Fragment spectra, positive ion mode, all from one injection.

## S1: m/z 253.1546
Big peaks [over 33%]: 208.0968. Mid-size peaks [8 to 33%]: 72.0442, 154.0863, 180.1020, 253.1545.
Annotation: Peaks explained: 208.0968 C11H14NO3+, 180.1020 C10H14NO2+, 72.0442 C3H6NO+. Ion C13H21N2O3+, likely [M+H]+ of C13H20N2O3; structure open. Estimated probability 0.76. Retention time: 2.3 min.
Ranked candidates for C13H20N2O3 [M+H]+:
  COc1ccc(OC(=O)N(C)C)c(CN(C)C)c1: 6%
  COc1ccc(CN(C)C)c(OC(=O)N(C)C)c1: 4%
  other: 90%

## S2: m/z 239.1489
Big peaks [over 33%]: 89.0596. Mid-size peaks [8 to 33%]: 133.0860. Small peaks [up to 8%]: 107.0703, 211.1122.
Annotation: Main product ions: 133.0860 C6H13O3+, 89.0596 C4H9O2+. Likely pentaethylene glycol, OCCOCCOCCOCCOCCO (C10H22O6, [M+H]+). Class: Organooxygen compounds. Estimated probability 0.86. Retention time: 2.7 min.
Ranked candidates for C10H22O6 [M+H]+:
  pentaethylene glycol, OCCOCCOCCOCCOCCO: 86%
  other: 14%

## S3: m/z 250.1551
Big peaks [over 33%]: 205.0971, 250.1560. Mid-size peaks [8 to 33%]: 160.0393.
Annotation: Best ion formula, uncertain: C13H20N3O2+. Estimated probability 0.64. Retention time: 2.2 min.

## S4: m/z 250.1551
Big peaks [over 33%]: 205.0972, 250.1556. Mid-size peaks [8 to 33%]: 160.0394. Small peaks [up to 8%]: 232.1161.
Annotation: Best ion formula, uncertain: C13H20N3O2+. Estimated probability 0.64. Retention time: 2.5 min.

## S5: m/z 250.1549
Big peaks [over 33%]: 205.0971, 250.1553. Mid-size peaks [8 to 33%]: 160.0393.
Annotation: Best ion formula, uncertain: C13H20N3O2+. Estimated probability 0.64. Retention time: 2.6 min.

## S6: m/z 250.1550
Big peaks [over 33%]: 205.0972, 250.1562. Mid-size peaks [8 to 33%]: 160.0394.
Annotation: Best ion formula, uncertain: C13H20N3O2+. Estimated probability 0.64. Retention time: 2.2 min.

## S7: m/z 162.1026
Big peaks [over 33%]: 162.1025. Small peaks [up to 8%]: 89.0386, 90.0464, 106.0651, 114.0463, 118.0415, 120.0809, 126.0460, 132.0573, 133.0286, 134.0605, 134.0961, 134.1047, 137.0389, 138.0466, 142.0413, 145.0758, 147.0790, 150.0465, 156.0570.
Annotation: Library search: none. No formula scored well. Losses from the precursor: NH3 to 145.0758. By mass alone: 145.0758 C9H9N2+, 134.0961 C9H12N+, 120.0809 C8H10N+, 106.0651 C7H8N+, 89.0386 C7H5+. Commonly read as 120.0809 (phenylalanine immonium), though other structures fit. Retention time: 2.1 min.

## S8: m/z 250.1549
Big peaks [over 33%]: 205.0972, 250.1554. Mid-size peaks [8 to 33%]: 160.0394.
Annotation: Best ion formula, uncertain: C13H20N3O2+. Estimated probability 0.64. Retention time: 2.6 min.

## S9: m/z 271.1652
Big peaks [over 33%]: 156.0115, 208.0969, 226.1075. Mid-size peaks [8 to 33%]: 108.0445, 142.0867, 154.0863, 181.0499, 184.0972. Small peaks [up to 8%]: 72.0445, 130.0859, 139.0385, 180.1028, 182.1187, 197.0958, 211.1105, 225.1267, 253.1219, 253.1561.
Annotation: Best ion formula, uncertain: C13H23N2O4+. This scan alone may not settle the call. Estimated probability 0.81. Retention time: 2.1 min.

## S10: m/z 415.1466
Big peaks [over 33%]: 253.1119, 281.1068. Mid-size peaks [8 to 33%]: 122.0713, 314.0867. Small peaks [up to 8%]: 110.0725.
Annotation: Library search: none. Formula candidates: C17H27N4O4S2+ (98% of fragment height). By mass alone: 122.0713 C6H8N3+. Retention time: 2.7 min.

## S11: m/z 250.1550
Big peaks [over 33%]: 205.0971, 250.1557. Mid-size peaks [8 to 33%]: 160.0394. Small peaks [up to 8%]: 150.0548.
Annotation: Main product ions: 205.0971 C11H13N2O2+, 150.0548 C8H8NO2+. Best ion formula, uncertain: C13H20N3O2+. Estimated probability 0.64. Retention time: 2.3 min.

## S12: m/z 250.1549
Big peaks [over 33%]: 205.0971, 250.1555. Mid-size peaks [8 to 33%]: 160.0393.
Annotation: Best ion formula, uncertain: C13H20N3O2+. Estimated probability 0.64. Retention time: 2.5 min.

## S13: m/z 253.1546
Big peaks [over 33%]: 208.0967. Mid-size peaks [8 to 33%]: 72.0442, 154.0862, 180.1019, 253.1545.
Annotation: Assigned ions: 208.0967 C11H14NO3+, 180.1019 C10H14NO2+, 154.0862 C8H12NO2+, 72.0442 C3H6NO+. Ion C13H21N2O3+, likely [M+H]+ of C13H20N2O3; structure open. Estimated probability 0.76. Retention time: 2.6 min.
Ranked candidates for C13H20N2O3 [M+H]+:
  COc1ccc(OC(=O)N(C)C)c(CN(C)C)c1: 6%
  COc1ccc(CN(C)C)c(OC(=O)N(C)C)c1: 4%
  other: 90%

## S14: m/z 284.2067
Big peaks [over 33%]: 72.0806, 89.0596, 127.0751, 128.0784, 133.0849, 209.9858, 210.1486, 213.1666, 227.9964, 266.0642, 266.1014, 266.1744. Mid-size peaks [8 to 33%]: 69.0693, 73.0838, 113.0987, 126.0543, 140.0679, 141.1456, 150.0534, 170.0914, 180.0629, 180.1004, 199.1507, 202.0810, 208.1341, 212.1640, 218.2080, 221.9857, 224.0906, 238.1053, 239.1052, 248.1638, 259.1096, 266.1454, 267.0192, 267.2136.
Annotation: Best ion formula, uncertain: C12H30NO6+. This scan alone may not settle the call. Retention time: 2.7 min.

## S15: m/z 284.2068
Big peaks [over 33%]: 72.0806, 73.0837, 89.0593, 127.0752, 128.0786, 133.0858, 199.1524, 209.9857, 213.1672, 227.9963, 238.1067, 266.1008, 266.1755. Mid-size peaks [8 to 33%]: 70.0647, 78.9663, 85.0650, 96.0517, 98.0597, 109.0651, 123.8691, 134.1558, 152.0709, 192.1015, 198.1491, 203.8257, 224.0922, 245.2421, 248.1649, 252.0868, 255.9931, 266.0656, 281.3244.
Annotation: Best ion formula, uncertain: C12H30NO6+. This scan alone may not settle the call. Retention time: 2.7 min.

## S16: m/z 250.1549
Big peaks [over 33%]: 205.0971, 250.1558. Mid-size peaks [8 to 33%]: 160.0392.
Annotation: Best ion formula, uncertain: C13H20N3O2+. Estimated probability 0.64. Retention time: 2.3 min.

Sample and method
Source given for the study: environmental samples
Mass spectrometer: Q Exactive
Preparation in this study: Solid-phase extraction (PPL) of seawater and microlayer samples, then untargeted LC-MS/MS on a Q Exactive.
Material: total organic matter
Extract: solid-phase extraction (PPL)
Setting: seaspray mesocosm
Project: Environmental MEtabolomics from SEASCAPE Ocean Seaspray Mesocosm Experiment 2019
